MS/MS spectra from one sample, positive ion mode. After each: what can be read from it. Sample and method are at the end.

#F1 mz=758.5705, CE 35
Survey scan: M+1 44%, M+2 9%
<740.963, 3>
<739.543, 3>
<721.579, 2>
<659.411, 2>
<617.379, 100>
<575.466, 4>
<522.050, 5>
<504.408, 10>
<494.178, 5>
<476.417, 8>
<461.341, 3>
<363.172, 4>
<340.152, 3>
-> Ion formula probably C42H81NO8P+. A better scan would help confirm this. Much of the strong signal is not assigned to this ion. Retention time: 44.9 min.

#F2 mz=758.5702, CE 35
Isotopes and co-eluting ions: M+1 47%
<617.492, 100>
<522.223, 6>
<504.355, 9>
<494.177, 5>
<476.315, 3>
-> Ion formula probably C42H81NO8P+. (p = 0.61). Retention time: 44.5 min.
Peak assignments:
617.492: C35H70O6P+ loss of C7H11NO2

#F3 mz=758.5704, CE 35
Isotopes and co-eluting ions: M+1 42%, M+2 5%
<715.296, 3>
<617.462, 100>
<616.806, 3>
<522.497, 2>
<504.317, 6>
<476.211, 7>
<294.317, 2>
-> Ion formula probably C42H81NO8P+. A better scan would help confirm this. Much of the strong signal is not assigned to this ion. Retention time: 44.4 min.

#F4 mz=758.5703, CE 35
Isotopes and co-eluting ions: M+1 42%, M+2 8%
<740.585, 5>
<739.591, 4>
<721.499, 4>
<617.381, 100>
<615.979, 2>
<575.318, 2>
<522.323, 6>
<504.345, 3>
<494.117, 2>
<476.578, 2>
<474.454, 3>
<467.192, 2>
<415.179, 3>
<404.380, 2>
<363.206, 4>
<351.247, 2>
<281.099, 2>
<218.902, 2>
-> Ion formula probably C42H81NO8P+. A better scan would help confirm this. Much of the strong signal is not assigned to this ion. Retention time: 44.9 min.

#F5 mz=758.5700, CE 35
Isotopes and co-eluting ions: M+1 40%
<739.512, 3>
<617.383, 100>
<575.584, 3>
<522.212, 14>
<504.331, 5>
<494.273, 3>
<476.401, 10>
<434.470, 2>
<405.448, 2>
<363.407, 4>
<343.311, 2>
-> Ion formula probably C42H81NO8P+. Much of the strong signal is not assigned to this ion. Retention time: 45.4 min.

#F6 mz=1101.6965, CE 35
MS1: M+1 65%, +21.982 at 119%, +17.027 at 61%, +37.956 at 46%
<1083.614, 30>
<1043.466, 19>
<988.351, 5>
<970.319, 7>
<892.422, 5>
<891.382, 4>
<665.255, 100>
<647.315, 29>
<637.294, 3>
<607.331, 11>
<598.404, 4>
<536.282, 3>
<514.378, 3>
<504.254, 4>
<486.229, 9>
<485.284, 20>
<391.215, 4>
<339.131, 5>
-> Likely Aureobasidin A, CCC(C)C1NC(=O)C2CCCN2C(=O)C(Cc2ccccc2)N(C)C(=O)C(Cc2ccccc2)NC(=O)C(C(C)C)N(C)C(=O)C(C(C)CC)OC(=O)C(C(C)(C)O)N(C)C(=O)C(CC(C)C)NC(=O)C(C(C)C)N(C)C1=O or a close isomer (C60H92N8O11, [M+H]+). A better scan would help confirm this. (p = 0.71). Retention time: 44.5 min.
Ranked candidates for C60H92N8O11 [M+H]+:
Aureobasidin A, CCC(C)C1NC(=O)C2CCCN2C(=O)C(Cc2ccccc2)N(C)C(=O)C(Cc2ccccc2)NC(=O)C(C(C)C)N(C)C(=O)C(C(C)CC)OC(=O)C(C(C)(C)O)N(C)C(=O)C(CC(C)C)NC(=O)C(C(C)C)N(C)C1=O: 23%
CCC(C)C1OC(=O)C(C(C)(C)O)N(C)C(=O)C(CC(C)C)NC(=O)C(C(C)C)N(C)C(=O)C(CC(C)C)NC(=O)C2CCCN2C(=O)C(Cc2ccccc2)N(C)C(=O)C(Cc2ccccc2)NC(=O)C(C(C)C)N(C)C1=O: 4%
other: 73%
Peak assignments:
665.255: C32H37N6O10+

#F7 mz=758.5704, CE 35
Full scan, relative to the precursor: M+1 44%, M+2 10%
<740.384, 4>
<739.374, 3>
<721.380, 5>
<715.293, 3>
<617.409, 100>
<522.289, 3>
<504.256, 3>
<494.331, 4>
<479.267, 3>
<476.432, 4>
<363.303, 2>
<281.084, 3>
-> Ion formula probably C42H81NO8P+. Retention time: 44.8 min.
Peak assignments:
476.432: C27H58NO5+

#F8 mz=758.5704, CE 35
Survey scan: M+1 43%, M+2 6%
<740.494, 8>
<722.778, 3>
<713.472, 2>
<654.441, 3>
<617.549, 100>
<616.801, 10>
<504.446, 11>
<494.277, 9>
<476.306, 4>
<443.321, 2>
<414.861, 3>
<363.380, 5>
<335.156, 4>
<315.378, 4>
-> Ion formula probably C42H81NO8P+. Class: Glycerophospholipids. (p = 0.79). Retention time: 44.8 min.
Peak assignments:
617.549: C40H73O4+ loss of C2H8NO4P

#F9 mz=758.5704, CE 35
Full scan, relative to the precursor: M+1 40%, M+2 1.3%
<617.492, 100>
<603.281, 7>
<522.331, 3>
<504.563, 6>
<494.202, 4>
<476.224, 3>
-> Ion formula probably C42H81NO8P+. A better scan would help confirm this. (p = 0.77). Retention time: 44.6 min.
Peak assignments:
617.492: C35H70O6P+ loss of C7H11NO2

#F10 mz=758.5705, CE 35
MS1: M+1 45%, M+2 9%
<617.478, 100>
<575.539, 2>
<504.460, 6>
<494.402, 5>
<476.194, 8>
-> Ion formula probably C42H81NO8P+. A better scan would help confirm this. (p = 0.77). Retention time: 44.4 min.
Peak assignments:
504.460: C29H62NO5+

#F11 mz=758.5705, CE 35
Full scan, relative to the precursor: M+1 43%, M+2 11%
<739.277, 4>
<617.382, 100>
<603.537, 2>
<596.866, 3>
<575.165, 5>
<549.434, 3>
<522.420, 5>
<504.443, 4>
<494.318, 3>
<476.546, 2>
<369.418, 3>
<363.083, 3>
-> Ion formula probably C42H81NO8P+. Much of the strong signal is not assigned to this ion. Retention time: 45.2 min.

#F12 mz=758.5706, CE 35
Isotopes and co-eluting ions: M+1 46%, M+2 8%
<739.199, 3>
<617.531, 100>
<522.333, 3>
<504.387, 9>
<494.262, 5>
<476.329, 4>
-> Ion formula probably C42H81NO8P+. A better scan would help confirm this. (p = 0.77). Retention time: 44.6 min.

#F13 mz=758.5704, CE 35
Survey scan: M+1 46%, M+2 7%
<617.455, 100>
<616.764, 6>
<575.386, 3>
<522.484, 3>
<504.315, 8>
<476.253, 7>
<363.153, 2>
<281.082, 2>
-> Ion formula probably C42H81NO8P+. A better scan would help confirm this. (p = 0.77). Retention time: 44.7 min.
Peak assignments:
617.455: C34H66O7P+ loss of C8H15NO

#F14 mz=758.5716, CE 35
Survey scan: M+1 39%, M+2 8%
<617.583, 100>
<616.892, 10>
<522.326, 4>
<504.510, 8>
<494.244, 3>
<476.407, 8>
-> Ion formula probably C42H81NO8P+. A better scan would help confirm this. (p = 0.77). Retention time: 44.4 min.
Peak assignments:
504.510: C34H66NO+

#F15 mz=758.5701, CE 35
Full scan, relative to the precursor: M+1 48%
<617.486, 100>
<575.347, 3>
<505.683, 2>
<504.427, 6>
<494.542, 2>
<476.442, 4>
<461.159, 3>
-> Ion formula probably C42H81NO8P+. A better scan would help confirm this. Retention time: 44.7 min.

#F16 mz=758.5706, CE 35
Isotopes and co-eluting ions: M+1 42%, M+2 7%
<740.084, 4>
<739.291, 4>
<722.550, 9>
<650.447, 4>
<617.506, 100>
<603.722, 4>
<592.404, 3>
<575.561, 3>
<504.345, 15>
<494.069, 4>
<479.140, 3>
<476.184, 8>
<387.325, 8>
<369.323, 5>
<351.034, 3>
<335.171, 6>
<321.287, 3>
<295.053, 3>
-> Ion formula probably C42H81NO8P+. Retention time: 45.6 min.
Peak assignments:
387.325: C26H43O2+
504.345: C26H51NO6P+
617.506: C39H70O3P+ loss of C3H11NO5
722.550: C42H77NO6P+ loss of 2 H2O

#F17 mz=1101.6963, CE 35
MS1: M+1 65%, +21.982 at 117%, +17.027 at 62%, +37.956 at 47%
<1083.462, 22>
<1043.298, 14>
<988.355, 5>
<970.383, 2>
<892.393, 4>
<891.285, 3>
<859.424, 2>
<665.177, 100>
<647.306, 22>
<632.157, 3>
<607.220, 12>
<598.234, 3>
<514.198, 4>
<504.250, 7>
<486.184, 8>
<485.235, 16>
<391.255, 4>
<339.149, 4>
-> Ion formula probably C60H93N8O11+. A better scan would help confirm this. Much of the strong signal is not assigned to this ion. Retention time: 44.4 min.

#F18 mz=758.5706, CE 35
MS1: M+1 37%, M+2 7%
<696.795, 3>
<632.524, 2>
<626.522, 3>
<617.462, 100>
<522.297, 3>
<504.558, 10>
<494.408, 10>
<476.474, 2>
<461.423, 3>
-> Ion formula probably C42H81NO8P+. A better scan would help confirm this. Much of the strong signal is not assigned to this ion. Retention time: 44.8 min.

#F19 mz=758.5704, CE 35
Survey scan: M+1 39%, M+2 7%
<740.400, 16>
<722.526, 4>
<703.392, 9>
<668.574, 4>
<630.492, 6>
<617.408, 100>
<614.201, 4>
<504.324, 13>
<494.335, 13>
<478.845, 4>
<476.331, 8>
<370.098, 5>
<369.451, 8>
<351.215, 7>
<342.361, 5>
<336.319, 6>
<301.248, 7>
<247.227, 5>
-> Ion formula probably C42H81NO8P+. Retention time: 45.7 min.
Peak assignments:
247.227: C14H31O3+
351.215: C20H31O5+
668.574: C40H79NO4P+ loss of C2H2O4

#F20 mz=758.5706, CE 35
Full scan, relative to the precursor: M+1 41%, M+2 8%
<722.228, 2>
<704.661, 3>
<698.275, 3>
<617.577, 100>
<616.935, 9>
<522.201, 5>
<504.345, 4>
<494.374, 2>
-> Ion formula probably C42H81NO8P+. A better scan would help confirm this. (p = 0.77). Retention time: 44.7 min.

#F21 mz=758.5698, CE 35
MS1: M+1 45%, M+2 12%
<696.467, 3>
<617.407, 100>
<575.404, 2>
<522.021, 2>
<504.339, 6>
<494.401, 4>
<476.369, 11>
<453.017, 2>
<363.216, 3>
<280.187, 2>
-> Ion formula probably C42H81NO8P+. Retention time: 45.0 min.

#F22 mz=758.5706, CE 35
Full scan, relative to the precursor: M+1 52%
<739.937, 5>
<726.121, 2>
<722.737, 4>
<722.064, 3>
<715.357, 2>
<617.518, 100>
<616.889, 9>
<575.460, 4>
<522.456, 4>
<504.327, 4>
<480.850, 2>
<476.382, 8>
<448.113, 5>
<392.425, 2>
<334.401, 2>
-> Ion formula probably C42H81NO8P+. A better scan would help confirm this. (p = 0.77). Retention time: 44.7 min.
Peak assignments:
617.518: C39H69O5+ loss of C3H12NO3P

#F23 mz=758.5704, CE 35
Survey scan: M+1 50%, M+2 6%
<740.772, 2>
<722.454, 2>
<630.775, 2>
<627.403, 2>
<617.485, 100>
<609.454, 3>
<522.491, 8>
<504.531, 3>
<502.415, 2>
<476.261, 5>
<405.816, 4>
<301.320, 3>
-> Ion formula probably C42H81NO8P+. A better scan would help confirm this. Retention time: 44.9 min.

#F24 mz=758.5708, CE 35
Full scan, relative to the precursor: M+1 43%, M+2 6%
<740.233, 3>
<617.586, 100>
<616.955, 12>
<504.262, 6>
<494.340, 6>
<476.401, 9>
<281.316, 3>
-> Ion formula probably C42H81NO8P+. A better scan would help confirm this. (p = 0.77). Retention time: 44.3 min.
Peak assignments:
617.586: C41H77O3+ loss of CH4NO5P

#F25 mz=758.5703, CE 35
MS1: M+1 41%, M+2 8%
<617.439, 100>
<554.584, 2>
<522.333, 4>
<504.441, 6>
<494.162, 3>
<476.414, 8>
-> Ion formula probably C42H81NO8P+. A better scan would help confirm this. (p = 0.77). Retention time: 44.5 min.
Peak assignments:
504.441: C32H58NO3+

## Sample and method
Source given for the study: Spinacia oleracea
Mass spectrometer: LTQ-FT (Thermo Fisher Scientific)
Sample: organism: Spinacia oleracea; tissue: leaf; treatment: UV cut film; cultivar: Wasesaradaakari
Repository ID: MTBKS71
